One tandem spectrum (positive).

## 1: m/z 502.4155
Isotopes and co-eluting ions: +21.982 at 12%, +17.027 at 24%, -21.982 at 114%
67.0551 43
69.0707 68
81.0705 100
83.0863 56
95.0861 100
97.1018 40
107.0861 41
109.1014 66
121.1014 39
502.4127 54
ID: Fragments with one fitting formula: 121.1014 C9H13+, 109.1014 C8H13+, 107.0861 C8H11+, 97.1018 C7H13+, 95.0861 C7H11+, 83.0863 C6H11+, 81.0705 C6H9+, 69.0707 C5H9+, 67.0551 C5H7+. Retention time: 718 s. Collision energy 30.

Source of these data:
Instrument: Thermo Q Exactive Orbitrap
Method: positive mode, reversed phase
Run type: pooled QC
Run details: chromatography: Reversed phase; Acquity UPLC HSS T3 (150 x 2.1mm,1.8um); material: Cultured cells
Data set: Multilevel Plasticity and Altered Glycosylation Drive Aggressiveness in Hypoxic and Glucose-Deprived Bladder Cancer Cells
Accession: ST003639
